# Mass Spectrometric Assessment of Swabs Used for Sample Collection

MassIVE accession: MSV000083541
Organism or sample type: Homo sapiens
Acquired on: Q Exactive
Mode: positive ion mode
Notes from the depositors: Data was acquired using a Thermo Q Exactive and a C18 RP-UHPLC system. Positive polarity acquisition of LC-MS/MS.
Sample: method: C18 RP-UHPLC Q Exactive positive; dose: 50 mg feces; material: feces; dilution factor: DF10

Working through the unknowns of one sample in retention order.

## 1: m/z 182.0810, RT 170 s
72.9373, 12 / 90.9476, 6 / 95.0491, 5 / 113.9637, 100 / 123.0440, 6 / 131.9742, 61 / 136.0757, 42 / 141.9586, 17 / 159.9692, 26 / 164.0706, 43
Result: Best ion formula, uncertain: C9H12NO3+. Much of the strong signal is not assigned to this ion.

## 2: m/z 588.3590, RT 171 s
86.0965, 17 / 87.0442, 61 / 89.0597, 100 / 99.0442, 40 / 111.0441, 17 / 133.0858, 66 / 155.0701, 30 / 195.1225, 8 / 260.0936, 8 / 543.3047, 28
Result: Likely formula C26H50O13 ([M+NH4]+, ion C26H54NO13+).
Assigned peaks: m/z 87.0442 C4H7O2+; m/z 89.0597 C4H9O2+; m/z 99.0442 C5H7O2+; m/z 111.0441 C6H7O2+; m/z 133.0858 C6H13O3+; m/z 155.0701 C8H11O3+; m/z 195.1225 C8H19O5+

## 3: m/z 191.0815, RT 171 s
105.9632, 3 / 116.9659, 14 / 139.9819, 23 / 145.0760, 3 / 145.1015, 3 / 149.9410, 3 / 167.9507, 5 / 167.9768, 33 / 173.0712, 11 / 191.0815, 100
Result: Likely inorganic or metal-containing ion.

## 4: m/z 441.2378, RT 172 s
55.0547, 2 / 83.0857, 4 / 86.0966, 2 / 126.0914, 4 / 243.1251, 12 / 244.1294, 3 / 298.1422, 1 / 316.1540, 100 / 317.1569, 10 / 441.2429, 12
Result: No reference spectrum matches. Tentative formulas, best first: C25H33N2O5+, score 0.64. Top candidate: [M+H]+ of C25H32N2O5. Under C25H33N2O5+: main product ions: 316.1540 C18H22NO4+, 126.0914 C7H12NO+.

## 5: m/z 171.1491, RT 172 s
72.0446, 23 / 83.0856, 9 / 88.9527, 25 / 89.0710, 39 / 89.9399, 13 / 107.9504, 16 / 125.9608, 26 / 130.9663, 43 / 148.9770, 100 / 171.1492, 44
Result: Best ion formula, uncertain: C9H19N2O+. Much of the strong signal is not assigned to this ion.

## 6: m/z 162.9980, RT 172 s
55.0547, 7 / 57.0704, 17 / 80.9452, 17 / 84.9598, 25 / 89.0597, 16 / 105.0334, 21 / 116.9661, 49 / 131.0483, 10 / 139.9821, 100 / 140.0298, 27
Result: Likely inorganic or metal-containing ion.

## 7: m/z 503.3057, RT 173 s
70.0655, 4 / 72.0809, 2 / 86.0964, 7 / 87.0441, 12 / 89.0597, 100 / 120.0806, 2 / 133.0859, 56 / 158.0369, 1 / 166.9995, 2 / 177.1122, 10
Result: Tentatively undecaethylene glycol, OCCOCCOCCOCCOCCOCCOCCOCCOCCOCCOCCO (C22H46O12, [M+H]+). Likely class: Organooxygen compounds.
Assigned peaks: m/z 87.0441 C4H7O2+; m/z 89.0597 C4H9O2+; m/z 133.0859 C6H13O3+; m/z 177.1122 C8H17O4+
Chance of each structure for C22H46O12 [M+H]+: undecaethylene glycol, OCCOCCOCCOCCOCCOCCOCCOCCOCCOCCOCCO, p=0.56; none of these, p=0.44

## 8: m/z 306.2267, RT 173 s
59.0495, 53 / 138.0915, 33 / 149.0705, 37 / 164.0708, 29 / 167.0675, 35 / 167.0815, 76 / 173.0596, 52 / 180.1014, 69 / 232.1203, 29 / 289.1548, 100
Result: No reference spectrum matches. No confident formula. Low-mass fragments fit 59.0495 C3H7O+.

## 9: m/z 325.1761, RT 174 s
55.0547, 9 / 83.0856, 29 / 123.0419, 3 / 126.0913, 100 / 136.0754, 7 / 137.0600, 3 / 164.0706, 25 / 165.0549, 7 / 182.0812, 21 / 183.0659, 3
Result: Best ion formula, uncertain: C16H25N2O5+.
Assigned peaks: m/z 55.0547 C4H7+; m/z 83.0856 C6H11+; m/z 126.0913 C7H12NO+ (loss of C9H13NO4); m/z 136.0754 C8H10NO+ (loss of C8H15NO4); m/z 164.0706 C9H10NO2+ (loss of C7H15NO3); m/z 165.0549 C9H9O3+ (loss of C7H16N2O2); m/z 182.0812 C9H12NO3+ (loss of C7H13NO2)

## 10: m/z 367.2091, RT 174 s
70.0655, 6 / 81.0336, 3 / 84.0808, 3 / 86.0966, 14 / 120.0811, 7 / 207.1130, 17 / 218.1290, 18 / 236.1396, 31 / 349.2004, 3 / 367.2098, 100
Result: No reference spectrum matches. No confident formula. Low-mass fragments fit 120.0811 C8H10N+, 86.0966 C5H12N+, 84.0808 C5H10N+, 70.0655 C4H8N+. Often a marker: 120.0811 (phenylalanine immonium), 86.0966 (leucine or isoleucine immonium), 70.0655 (proline immonium); isomers are possible.

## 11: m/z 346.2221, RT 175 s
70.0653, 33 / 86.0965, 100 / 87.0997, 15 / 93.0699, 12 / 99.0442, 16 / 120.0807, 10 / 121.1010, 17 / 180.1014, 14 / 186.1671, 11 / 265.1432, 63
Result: Best ion formula, uncertain: C17H32NO6+. A better scan would help confirm this.
Assigned peaks: m/z 93.0699 C7H9+; m/z 99.0442 C5H7O2+; m/z 121.1010 C9H13+; m/z 180.1014 C10H14NO2+ (loss of C7H18O4); m/z 265.1432 C15H21O4+ (loss of C2H11NO2)

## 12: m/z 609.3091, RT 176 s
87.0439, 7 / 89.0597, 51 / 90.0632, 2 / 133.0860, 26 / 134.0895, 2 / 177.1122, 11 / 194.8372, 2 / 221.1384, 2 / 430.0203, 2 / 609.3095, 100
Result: Best ion formula, uncertain: C26H50NaO14+. This ion alone may not settle the call.
Assigned peaks: m/z 87.0439 C4H7O2+; m/z 89.0597 C4H9O2+; m/z 133.0860 C6H13O3+; m/z 177.1122 C8H17O4+; m/z 609.3095 C26H50NaO14+ precursor

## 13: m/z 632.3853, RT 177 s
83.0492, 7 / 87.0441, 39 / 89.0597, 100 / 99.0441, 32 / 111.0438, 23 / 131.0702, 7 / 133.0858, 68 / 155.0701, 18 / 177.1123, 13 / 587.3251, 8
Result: Best ion formula, uncertain: C28H58NO14+.
Assigned peaks: m/z 83.0492 C5H7O+; m/z 87.0441 C4H7O2+; m/z 89.0597 C4H9O2+; m/z 99.0441 C5H7O2+; m/z 111.0438 C6H7O2+; m/z 131.0702 C6H11O3+; m/z 133.0858 C6H13O3+; m/z 155.0701 C8H11O3+; m/z 177.1123 C8H17O4+; m/z 587.3251 C26H51O14+ (loss of C2H7N)

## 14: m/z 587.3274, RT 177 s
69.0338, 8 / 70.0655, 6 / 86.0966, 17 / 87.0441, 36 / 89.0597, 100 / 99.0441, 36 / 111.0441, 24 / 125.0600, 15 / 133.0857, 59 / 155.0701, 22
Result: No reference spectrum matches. No confident formula. Low-mass fragments fit 125.0600 C7H9O2+, 89.0597 C4H9O2+, 87.0441 C4H7O2+, 86.0966 C5H12N+, 70.0655 C4H8N+, 69.0338 C4H5O+. Often a marker: 89.0597 (polyethylene glycol unit), 86.0966 (leucine or isoleucine immonium); isomers are possible.

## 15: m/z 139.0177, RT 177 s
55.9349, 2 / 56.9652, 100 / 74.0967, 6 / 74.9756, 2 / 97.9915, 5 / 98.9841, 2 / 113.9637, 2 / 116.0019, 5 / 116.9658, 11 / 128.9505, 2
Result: Likely inorganic or metal-containing ion.

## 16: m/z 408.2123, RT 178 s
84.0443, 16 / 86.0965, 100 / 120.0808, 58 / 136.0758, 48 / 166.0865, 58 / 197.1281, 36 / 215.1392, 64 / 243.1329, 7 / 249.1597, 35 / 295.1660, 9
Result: [M+H]+ of C20H29N3O6; a weak lead is Glu-Ile-Phe, CCC(C)C(NC(=O)C(N)CCC(=O)O)C(=O)NC(Cc1ccccc1)C(=O)O or something close to it.
Assigned peaks: m/z 84.0443 C4H6NO+; m/z 86.0965 C5H12N+; m/z 120.0808 C8H10N+; m/z 136.0758 C8H10NO+; m/z 166.0865 C9H12NO2+; m/z 197.1281 C10H17N2O2+; m/z 215.1392 C10H19N2O3+ (loss of C10H11NO3); m/z 243.1329 C11H19N2O4+ (loss of C9H11NO2); m/z 249.1597 C14H21N2O2+ (loss of C6H9NO4); m/z 295.1660 C15H23N2O4+ (loss of C5H7NO2)
Chance of each structure for C20H29N3O6 [M+H]+: Glu-Leu-Phe, CC(C)CC(NC(=O)C(N)CCC(=O)O)C(=O)NC(Cc1ccccc1)C(=O)O, p=0.30; Glu-Ile-Phe, CCC(C)C(NC(=O)C(N)CCC(=O)O)C(=O)NC(Cc1ccccc1)C(=O)O, p=0.28; none of these, p=0.42

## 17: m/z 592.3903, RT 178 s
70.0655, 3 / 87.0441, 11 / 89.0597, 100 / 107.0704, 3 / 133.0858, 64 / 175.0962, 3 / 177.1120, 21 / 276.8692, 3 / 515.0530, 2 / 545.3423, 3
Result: Likely formula C26H54O13 ([M+NH4]+, ion C26H58NO13+). Likely class: Organooxygen compounds.
Assigned peaks: m/z 87.0441 C4H7O2+; m/z 89.0597 C4H9O2+; m/z 133.0858 C6H13O3+; m/z 177.1120 C8H17O4+
Chance of each structure for C26H54O13 [M+NH4]+: CCOCCOCCOCCOCCOCCOCCOCCOCCOCCOCCOCCOCCO, p=0.16; OCCOCCOCCOCCOCCOCCCCOCCOCCOCCOCCOCCOCCO, p=0.09; none of these, p=0.75

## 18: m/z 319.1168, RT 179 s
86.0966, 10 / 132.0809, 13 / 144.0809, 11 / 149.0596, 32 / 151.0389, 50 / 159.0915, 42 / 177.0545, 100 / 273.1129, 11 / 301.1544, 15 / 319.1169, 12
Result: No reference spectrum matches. No confident formula. Low-mass fragments fit 159.0915 C10H11N2+, 144.0809 C10H10N+, 132.0809 C9H10N+, 86.0966 C5H12N+. Often a marker: 159.0915 (tryptophan immonium); isomers are possible.

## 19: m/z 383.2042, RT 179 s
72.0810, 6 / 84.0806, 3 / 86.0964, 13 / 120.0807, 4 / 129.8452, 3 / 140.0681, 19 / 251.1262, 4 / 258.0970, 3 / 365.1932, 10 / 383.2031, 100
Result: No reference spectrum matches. No confident formula. Neutral losses: H2O to 365.1932. Low-mass fragments fit 120.0807 C8H10N+, 86.0964 C5H12N+, 84.0806 C5H10N+, 72.0810 C4H10N+. Often a marker: 120.0807 (phenylalanine immonium), 86.0964 (leucine or isoleucine immonium), 84.0806 (lysine or pipecolate immonium); isomers are possible.

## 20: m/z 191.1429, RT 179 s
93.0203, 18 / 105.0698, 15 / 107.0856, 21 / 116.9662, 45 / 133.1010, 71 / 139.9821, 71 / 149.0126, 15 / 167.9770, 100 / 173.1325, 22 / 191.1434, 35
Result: Ion formula C13H19O+; adduct and structure open. A better scan would help confirm this. Much of the strong signal is not assigned to this ion.

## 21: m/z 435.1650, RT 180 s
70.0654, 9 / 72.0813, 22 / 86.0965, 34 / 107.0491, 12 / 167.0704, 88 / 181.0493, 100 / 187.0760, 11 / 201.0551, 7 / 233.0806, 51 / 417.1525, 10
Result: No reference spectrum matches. No confident formula. Low-mass fragments fit 86.0965 C5H12N+, 72.0813 C4H10N+, 70.0654 C4H8N+. Often a marker: 86.0965 (leucine or isoleucine immonium); isomers are possible.

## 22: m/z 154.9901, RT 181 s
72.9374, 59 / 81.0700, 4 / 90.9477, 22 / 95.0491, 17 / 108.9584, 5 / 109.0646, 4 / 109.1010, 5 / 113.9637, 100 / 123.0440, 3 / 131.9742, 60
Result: Likely inorganic or metal-containing ion.

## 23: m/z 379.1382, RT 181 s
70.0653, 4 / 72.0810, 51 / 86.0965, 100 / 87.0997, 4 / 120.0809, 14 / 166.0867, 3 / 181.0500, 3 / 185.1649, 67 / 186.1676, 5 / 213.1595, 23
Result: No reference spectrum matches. No confident formula. Low-mass fragments fit 120.0809 C8H10N+, 86.0965 C5H12N+, 72.0810 C4H10N+. Often a marker: 86.0965 (leucine or isoleucine immonium); isomers are possible.

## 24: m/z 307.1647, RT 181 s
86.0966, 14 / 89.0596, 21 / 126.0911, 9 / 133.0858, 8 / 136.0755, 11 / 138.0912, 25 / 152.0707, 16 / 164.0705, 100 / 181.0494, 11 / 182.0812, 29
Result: Ion formula C16H23N2O4+; adduct and structure open. A better scan would help confirm this.
Assigned peaks: m/z 86.0966 C5H12N+; m/z 126.0911 C7H12NO+ (loss of C9H11NO3); m/z 136.0755 C8H10NO+ (loss of C8H13NO3); m/z 138.0912 C8H12NO+ (loss of C8H11NO3); m/z 152.0707 C8H10NO2+ (loss of C8H13NO2); m/z 164.0705 C9H10NO2+ (loss of C7H13NO2); m/z 181.0494 C9H9O4+ (loss of C7H14N2); m/z 182.0812 C9H12NO3+ (loss of C7H11NO)

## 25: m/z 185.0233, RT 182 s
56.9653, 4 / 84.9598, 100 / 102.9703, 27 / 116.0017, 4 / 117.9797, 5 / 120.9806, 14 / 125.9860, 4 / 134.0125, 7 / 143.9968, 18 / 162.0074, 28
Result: Probably not a sample metabolite as such: calcium adduct ion, CaC5H9N2O3+.

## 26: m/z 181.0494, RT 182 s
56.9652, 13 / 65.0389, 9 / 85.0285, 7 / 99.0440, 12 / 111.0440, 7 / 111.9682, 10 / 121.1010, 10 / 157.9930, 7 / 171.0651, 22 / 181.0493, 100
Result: Ion formula C9H9O4+; adduct and structure open.

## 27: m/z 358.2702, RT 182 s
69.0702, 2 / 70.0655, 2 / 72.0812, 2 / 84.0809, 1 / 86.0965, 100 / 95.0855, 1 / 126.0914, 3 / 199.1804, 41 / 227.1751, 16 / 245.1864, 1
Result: Likely formula C18H35N3O4 ([M+H]+, ion C18H36N3O4+).
Assigned peaks: m/z 86.0965 C5H12N+; m/z 199.1804 C11H23N2O+ (loss of C7H13NO3); m/z 227.1751 C12H23N2O2+ (loss of C6H13NO2)
Chance of each structure for C18H35N3O4 [M+H]+: Leu-leu-leu, CC(C)CC(N)C(=O)NC(CC(C)C)C(=O)NC(CC(C)C)C(=O)O, p=0.15; Ile-Ile-Ile, CCC(C)C(N)C(=O)NC(C(=O)NC(C(=O)O)C(C)CC)C(C)CC, p=0.04; none of these, p=0.81

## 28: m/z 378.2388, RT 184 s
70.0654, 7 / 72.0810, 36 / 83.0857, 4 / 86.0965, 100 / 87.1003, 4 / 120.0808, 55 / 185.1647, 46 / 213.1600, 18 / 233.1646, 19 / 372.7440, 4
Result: [M+H]+ of C20H31N3O4; a weak lead is Val-Ile-Phe, CCC(C)C(NC(=O)C(N)C(C)C)C(=O)NC(Cc1ccccc1)C(=O)O or something close to it. Likely class: Polypeptides.
Assigned peaks: m/z 70.0654 C4H8N+; m/z 72.0810 C4H10N+; m/z 86.0965 C5H12N+; m/z 120.0808 C8H10N+; m/z 185.1647 C10H21N2O+ (loss of C10H11NO3); m/z 213.1600 C11H21N2O2+ (loss of C9H11NO2); m/z 233.1646 C14H21N2O+ (loss of C6H11NO3)
Chance of each structure for C20H31N3O4 [M+H]+: Val-Leu-Phe, CC(C)CC(NC(=O)C(N)C(C)C)C(=O)NC(Cc1ccccc1)C(=O)O, p=0.19; Val-Ile-Phe, CCC(C)C(NC(=O)C(N)C(C)C)C(=O)NC(Cc1ccccc1)C(=O)O, p=0.08; none of these, p=0.73

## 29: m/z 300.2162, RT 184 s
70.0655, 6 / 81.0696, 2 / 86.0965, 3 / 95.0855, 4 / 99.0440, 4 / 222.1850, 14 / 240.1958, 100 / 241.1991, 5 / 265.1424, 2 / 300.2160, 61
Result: Likely formula C16H29NO4 ([M+H]+, ion C16H30NO4+).
Assigned peaks: m/z 70.0655 C4H8N+; m/z 222.1850 C14H24NO+ (loss of C2H6O3); m/z 240.1958 C14H26NO2+ (loss of C2H4O2); m/z 300.2160 C16H30NO4+ precursor
Chance of each structure for C16H29NO4 [M+H]+: CC(=O)OC1CCC(CCCCCCCC(=O)O)NC1C (in silico), p=0.14; CCCCCC=CCCCNC(C(=O)O)C(C)OC(C)=O, p=0.10; 10-methoxy-10-oxo-9-piperidin-1-yldecanoic acid, COC(=O)C(CCCCCCCC(=O)O)N1CCCCC1, p=0.03; none of these, p=0.73

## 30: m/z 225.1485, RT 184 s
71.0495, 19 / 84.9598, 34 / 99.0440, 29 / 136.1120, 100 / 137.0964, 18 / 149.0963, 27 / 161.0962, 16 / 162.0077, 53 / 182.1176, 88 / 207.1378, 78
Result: Best ion formula, uncertain: C13H21O3+. Much of the strong signal is not assigned to this ion.

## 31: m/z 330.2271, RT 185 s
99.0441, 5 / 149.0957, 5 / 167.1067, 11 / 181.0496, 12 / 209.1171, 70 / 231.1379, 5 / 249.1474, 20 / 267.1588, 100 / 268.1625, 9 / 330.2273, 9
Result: Likely formula C17H28O5 ([M+NH4]+, ion C17H32NO5+).
Assigned peaks: m/z 99.0441 C5H7O2+; m/z 149.0957 C10H13O+ (loss of C7H19NO4); m/z 167.1067 C10H15O2+ (loss of C7H17NO3); m/z 181.0496 C9H9O4+ (loss of C8H23NO); m/z 231.1379 C15H19O2+ (loss of C2H13NO3); m/z 249.1474 C15H21O3+ (loss of C2H11NO2); m/z 267.1588 C15H23O4+ (loss of C2H9NO); m/z 330.2273 C17H32NO5+ precursor
Chance of each structure for C17H28O5 [M+NH4]+: Arteether, CCOC1OC2OC3(C)CCC4C(C)CCC(C1C)C24OO3, p=0.21; none of these, p=0.79

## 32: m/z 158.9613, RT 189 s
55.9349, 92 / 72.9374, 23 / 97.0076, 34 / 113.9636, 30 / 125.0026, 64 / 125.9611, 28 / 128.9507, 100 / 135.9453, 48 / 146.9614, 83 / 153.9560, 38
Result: Likely inorganic or metal-containing ion.

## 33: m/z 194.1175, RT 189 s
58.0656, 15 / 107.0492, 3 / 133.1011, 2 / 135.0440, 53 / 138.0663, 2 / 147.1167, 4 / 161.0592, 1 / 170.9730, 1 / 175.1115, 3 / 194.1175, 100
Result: [M]+ of C11H16NO2; a weak lead is (4-carboxyphenyl)methyl-trimethylazanium, C[N+](C)(C)Cc1ccc(C(=O)O)cc1 or something close to it.
Assigned peaks: m/z 58.0656 C3H8N+ (loss of C8H8O2); m/z 107.0492 C7H7O+ (loss of C4H9NO); m/z 135.0440 C8H7O2+ (loss of C3H9N); m/z 194.1175 C11H16NO2+ precursor
Chance of each structure for C11H16NO2 [M]+: (4-carboxyphenyl)methyl-trimethylazanium, C[N+](C)(C)Cc1ccc(C(=O)O)cc1, p=0.47; (3-carboxyphenyl)methyl-trimethylazanium, C[N+](C)(C)Cc1cccc(C(=O)O)c1, p=0.06; none of these, p=0.47

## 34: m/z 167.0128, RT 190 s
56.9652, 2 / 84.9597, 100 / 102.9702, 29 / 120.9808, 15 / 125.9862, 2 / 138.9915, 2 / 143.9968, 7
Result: Likely inorganic or metal-containing ion.
